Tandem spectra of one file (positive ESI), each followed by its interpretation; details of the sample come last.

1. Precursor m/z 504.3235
128.9537 2
265.2718 2
319.1096 6 C17H20O4P+ (loss of C12H27N)
375.1720 100 C21H28O4P+ (loss of C8H19N)
431.2349 68 C25H36O4P+ (loss of C4H11N)
487.2979 21 C29H44O4P+ (loss of NH3)
Annotation: Tentative composition C29H47NO4P+. Estimated probability 0.59. It comes off at 315 s.
Structure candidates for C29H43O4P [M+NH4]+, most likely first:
- CC(C)(C)c1cc2c(c(C(C)(C)C)c1)OP(=O)(O)Oc1c(cc(C(C)(C)C)cc1C(C)(C)C)C2, p=47%
- not listed, p=53%

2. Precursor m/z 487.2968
263.0483 1
319.1095 18 C17H20O4P+ (loss of C12H24)
371.1630 2
375.1718 100 C21H28O4P+ (loss of C8H16)
431.2345 15 C25H36O4P+ (loss of C4H8)
469.3274 2
Annotation: Tentatively CC(C)(C)c1cc2c(c(C(C)(C)C)c1)OP(=O)(O)Oc1c(cc(C(C)(C)C)cc1C(C)(C)C)C2 (C29H43O4P, [M+H]+). Class: Organic phosphoric acids and derivatives. Estimated probability 0.52. It comes off at 316 s.
Structure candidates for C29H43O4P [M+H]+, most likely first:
- CC(C)(C)c1cc2c(c(C(C)(C)C)c1)OP(=O)(O)Oc1c(cc(C(C)(C)C)cc1C(C)(C)C)C2, p=52%
- not listed, p=48%

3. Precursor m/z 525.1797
141.0700 2
147.1169 7 C11H15+
163.0155 2
227.0471 2
239.0466 6 C11H12O4P+
295.1096 2
337.0234 72 C11H15O8P2+ (loss of C14H20)
413.0549 36 C17H19O8P2+ (loss of C8H16)
469.1172 100 C21H27O8P2+ (loss of C4H8)
525.1800 56 C25H35O8P2+ precursor
Annotation: Tentative composition C25H35O8P2+. Estimated probability 0.67. It comes off at 319 s.
Structure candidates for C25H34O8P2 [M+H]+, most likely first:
- CC(C)(C)c1ccc(OP2(=O)OCC3(COP(=O)(Oc4ccccc4)OC3)CO2)c(C(C)(C)C)c1 (in silico), p=13%
- not listed, p=87%

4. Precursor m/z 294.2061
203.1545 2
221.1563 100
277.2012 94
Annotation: Tentative composition C17H28NO3+. Some main peaks are unassigned, so the spectrum may be mixed. It comes off at 323 s.

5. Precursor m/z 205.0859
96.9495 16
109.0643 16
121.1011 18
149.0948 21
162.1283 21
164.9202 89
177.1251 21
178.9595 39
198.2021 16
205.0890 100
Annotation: Likely inorganic or metal-containing ion. A better scan would help confirm this. Estimated probability 0.78. It comes off at 332 s.

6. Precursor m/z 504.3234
319.1093 6 C17H20O4P+ (loss of C12H27N)
375.1719 100 C21H28O4P+ (loss of C8H19N)
431.2348 70 C25H36O4P+ (loss of C4H11N)
487.2976 20 C29H44O4P+ (loss of NH3)
Annotation: Tentative composition C29H47NO4P+. Estimated probability 0.59. It comes off at 345 s.
Structure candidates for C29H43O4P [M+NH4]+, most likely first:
- CC(C)(C)c1cc2c(c(C(C)(C)C)c1)OP(=O)(O)Oc1c(cc(C(C)(C)C)cc1C(C)(C)C)C2, p=47%
- not listed, p=53%

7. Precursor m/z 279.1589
95.0856 4
123.1175 3
146.8900 2
149.0233 100 C8H5O3+ (loss of C8H18O)
220.9707 4
222.2253 2
236.2374 4
237.0623 2
272.1377 2
276.7696 2
Annotation: Ion C16H23O4+, likely [M+H]+ of C16H22O4; structure open. A better scan would help confirm this. Estimated probability 0.74. It comes off at 346 s.
Structure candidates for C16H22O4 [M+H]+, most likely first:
- Dibutyl phthalate, CCCCOC(=O)c1ccccc1C(=O)OCCCC, p=23%
- Diisobutyl phthalate, CC(C)COC(=O)c1ccccc1C(=O)OCC(C)C, p=6%
- Octyl hydrogen phthalate, CCCCCCCCOC(=O)c1ccccc1C(=O)O, p=6%
- not listed, p=65%

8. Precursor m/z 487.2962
263.0478 1
319.1095 19 C17H20O4P+ (loss of C12H24)
375.1717 100 C21H28O4P+ (loss of C8H16)
431.2346 15 C25H36O4P+ (loss of C4H8)
Annotation: Tentatively CC(C)(C)c1cc2c(c(C(C)(C)C)c1)OP(=O)(O)Oc1c(cc(C(C)(C)C)cc1C(C)(C)C)C2 (C29H43O4P, [M+H]+). Class: Organic phosphoric acids and derivatives. Estimated probability 0.54. It comes off at 368 s.
Structure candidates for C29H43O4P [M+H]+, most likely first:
- CC(C)(C)c1cc2c(c(C(C)(C)C)c1)OP(=O)(O)Oc1c(cc(C(C)(C)C)cc1C(C)(C)C)C2, p=54%
- CC(C)(C)c1ccc2c(C(C)(C)C)c1Cc1c(C(C)(C)C)ccc(c1C(C)(C)C)OP(=O)(O)O2, p=4%
- COP1(=O)Oc2c(cc(C(C)(C)C)cc2C(C)(C)C)-c2cc(C(C)(C)C)cc(C(C)(C)C)c2O1, p=4%
- CC(C)(C)c1cc2c(c(C(C)(C)C)c1)Cc1c(cc(C(C)(C)C)cc1C(C)(C)C)OP(=O)(O)O2, p=4%
- not listed, p=34%

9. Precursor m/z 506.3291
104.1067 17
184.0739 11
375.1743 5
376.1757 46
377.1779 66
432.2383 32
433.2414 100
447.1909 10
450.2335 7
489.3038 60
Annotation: Losses from the precursor: NH3 to 489.3038. Fragments with one fitting formula: 104.1067 C5H14NO+. No confident formula. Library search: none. It comes off at 374 s.

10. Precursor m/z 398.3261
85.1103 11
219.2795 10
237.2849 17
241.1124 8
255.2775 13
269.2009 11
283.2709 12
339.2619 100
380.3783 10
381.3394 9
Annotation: Tentative composition C23H44NO4+. A better scan would help confirm this. Some main peaks are unassigned, so the spectrum may be mixed. It comes off at 386 s.

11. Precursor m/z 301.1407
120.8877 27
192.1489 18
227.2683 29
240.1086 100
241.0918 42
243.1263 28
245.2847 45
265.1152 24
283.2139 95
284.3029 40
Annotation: Composition C16H22NaO4+; not identified further. Another ion of the same compound would help confirm this. Some main peaks are unassigned, so the spectrum may be mixed. It comes off at 387 s.

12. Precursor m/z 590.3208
104.1069 4 C5H14NO+
133.0860 10
146.9819 100 C2H5NaO4P+
247.2056 4 C17H27O+
291.2321 8 C19H31O2+
385.2739 40 C25H37O3+
407.2559 53
487.1298 4
531.2485 79 C27H41NaO7P+ (loss of C3H9N)
590.3222 6 C30H50NNaO7P+ precursor
Annotation: Likely the lipid LPC 22:6 (C30H50NO7P, [M+Na]+). Estimated probability 0.76. It comes off at 390 s.

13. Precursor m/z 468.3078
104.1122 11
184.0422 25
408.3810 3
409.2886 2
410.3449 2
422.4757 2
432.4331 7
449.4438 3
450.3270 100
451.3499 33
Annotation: Tentative composition C22H47NO7P+. Some main peaks are unassigned, so the spectrum may be mixed. It comes off at 392 s.

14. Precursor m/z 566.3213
104.1069 3
146.9819 47 C2H5NaO4P+
361.2740 13 C23H37O3+
383.2560 22
507.2480 100 C25H41NaO7P+ (loss of C3H9N)
566.3219 25 C28H50NNaO7P+ precursor
Annotation: Likely the lipid LPC 20:4 (C28H50NO7P, [M+Na]+). Estimated probability 0.82. It comes off at 395 s.

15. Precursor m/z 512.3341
104.1068 76 C5H14NO+
124.9999 2
184.0733 100 C5H15NO4P+
258.1100 4 C8H21NO6P+
329.2687 3
494.3238 13 C24H49NO7P+ (loss of H2O)
512.3347 51 C24H51NO8P+ precursor
Annotation: A weak lead: LPC 16:0;O, C24H50NO8P, [M+H]+. Estimated probability 0.99. It comes off at 404 s.

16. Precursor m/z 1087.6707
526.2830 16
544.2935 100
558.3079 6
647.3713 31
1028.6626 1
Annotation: Composition C56H101N2O14P2+; not identified further. A better scan would help confirm this. Some main peaks are unassigned, so the spectrum may be mixed. It comes off at 409 s.

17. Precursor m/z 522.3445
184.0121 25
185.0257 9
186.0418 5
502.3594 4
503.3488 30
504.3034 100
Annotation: Tentative composition C26H51NO7P+. What was isolated is the M+2 isotope of that ion. It comes off at 413 s.

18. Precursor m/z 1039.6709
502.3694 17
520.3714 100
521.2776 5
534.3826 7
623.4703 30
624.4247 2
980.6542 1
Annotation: Tentative composition C52H101N2O14P2+. A better scan would help confirm this. Some main peaks are unassigned, so the spectrum may be mixed. It comes off at 414 s.

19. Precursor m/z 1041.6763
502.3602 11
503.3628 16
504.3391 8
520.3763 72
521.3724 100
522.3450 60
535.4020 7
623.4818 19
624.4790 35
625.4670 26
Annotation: Tentative composition C52H101N2O14P2+. What was isolated is the M+2 isotope of that ion. It comes off at 415 s.

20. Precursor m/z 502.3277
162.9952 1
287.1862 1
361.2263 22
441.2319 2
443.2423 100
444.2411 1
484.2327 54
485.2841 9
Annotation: Tentative composition C26H49NO6P+. A better scan would help confirm this. It comes off at 415 s.

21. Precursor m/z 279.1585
95.0854 5 C7H11+ (loss of C9H12O4)
104.1070 8
109.1007 3
112.9910 5
137.1325 2
149.0233 100 C8H5O3+ (loss of C8H18O)
184.0730 12 C9H12O4+•
222.2218 7
236.2372 10
240.0997 5
Annotation: Ion C16H23O4+, likely [M+H]+ of C16H22O4; structure open. Class: Benzene and substituted derivatives. Estimated probability 0.95. It comes off at 418 s.
Structure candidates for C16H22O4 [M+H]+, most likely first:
- Dibutyl phthalate, CCCCOC(=O)c1ccccc1C(=O)OCCCC, p=30%
- Diisobutyl phthalate, CC(C)COC(=O)c1ccccc1C(=O)OCC(C)C, p=7%
- MEHP, CCCCC(CC)COC(=O)c1ccccc1C(=O)O, p=5%
- not listed, p=58%

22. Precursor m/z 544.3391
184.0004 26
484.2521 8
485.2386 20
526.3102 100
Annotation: Composition C28H51NO7P+; not identified further. It comes off at 421 s.

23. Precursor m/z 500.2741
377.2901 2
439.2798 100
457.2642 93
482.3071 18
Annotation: Composition C23H44NNaO7P+; not identified further. A better scan would help confirm this. Some main peaks are unassigned, so the spectrum may be mixed. It comes off at 426 s.

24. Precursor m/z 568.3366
104.1069 3
146.9820 57 C2H5NaO4P+
184.0736 2
363.2897 23 C23H39O3+
385.2720 14
455.2172 7 C21H37NaO7P+ (loss of C7H15N)
456.2218 2
509.2644 100 C25H43NaO7P+ (loss of C3H9N)
568.3388 37 C28H52NNaO7P+ precursor
Annotation: Likely the lipid LPC 20:3 (C28H52NO7P, [M+Na]+). A better scan would help confirm this. Estimated probability 0.87. It comes off at 426 s.

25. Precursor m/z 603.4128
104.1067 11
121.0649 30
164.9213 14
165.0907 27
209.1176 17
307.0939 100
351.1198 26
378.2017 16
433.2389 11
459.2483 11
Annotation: Fragments with one fitting formula: 121.0649 C8H9O+, 104.1067 C5H14NO+. No confident formula. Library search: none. It comes off at 432 s.

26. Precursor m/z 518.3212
104.1069 2
146.9819 64 C2H5NaO4P+
313.2741 39 C19H37O3+
314.2777 2
335.2563 2
459.2486 100 C21H41NaO7P+ (loss of C3H9N)
460.2511 4
518.3220 34 C24H50NNaO7P+ precursor
Annotation: A weak lead: LPC 16:0, C24H50NO7P, [M+Na]+. Estimated probability 0.64. It comes off at 435 s.

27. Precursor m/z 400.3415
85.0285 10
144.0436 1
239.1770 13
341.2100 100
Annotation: Tentative composition C23H46NO4+. Some main peaks are unassigned, so the spectrum may be mixed. It comes off at 436 s.

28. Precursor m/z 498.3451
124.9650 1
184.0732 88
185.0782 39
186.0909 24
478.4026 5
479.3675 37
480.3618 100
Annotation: Tentative composition C24H51NO7P+. What was isolated is the M+2 isotope of that ion. It comes off at 438 s.

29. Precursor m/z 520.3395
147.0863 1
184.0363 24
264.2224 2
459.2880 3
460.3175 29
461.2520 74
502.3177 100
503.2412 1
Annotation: Composition C26H51NO7P+; not identified further. A better scan would help confirm this. It comes off at 439 s.

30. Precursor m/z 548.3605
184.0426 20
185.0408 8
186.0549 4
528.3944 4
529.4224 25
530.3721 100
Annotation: Tentative composition C28H53NO7P+. What was isolated is the M+2 isotope of that ion. It comes off at 441 s.

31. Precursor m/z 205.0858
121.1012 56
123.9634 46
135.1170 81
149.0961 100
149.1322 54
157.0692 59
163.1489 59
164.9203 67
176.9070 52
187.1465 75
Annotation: Tentative composition C12H13O3+. A better scan would help confirm this. It comes off at 445 s.

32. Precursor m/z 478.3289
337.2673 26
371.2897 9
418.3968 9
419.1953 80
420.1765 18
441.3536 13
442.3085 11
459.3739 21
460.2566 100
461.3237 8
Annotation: Tentative composition C24H49NO6P+. A better scan would help confirm this. Some main peaks are unassigned, so the spectrum may be mixed. It comes off at 449 s.

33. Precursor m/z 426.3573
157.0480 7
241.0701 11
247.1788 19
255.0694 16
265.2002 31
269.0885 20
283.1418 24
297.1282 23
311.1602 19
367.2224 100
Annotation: Tentative composition C25H48NO4+. A better scan would help confirm this. Some main peaks are unassigned, so the spectrum may be mixed. It comes off at 452 s.

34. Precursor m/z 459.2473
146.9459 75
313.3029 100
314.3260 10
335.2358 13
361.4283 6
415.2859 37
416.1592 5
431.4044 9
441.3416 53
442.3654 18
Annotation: Tentative composition C21H41NaO7P+. A better scan would help confirm this. It comes off at 466 s.

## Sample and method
MS platform: LTQ Velos ETD
Study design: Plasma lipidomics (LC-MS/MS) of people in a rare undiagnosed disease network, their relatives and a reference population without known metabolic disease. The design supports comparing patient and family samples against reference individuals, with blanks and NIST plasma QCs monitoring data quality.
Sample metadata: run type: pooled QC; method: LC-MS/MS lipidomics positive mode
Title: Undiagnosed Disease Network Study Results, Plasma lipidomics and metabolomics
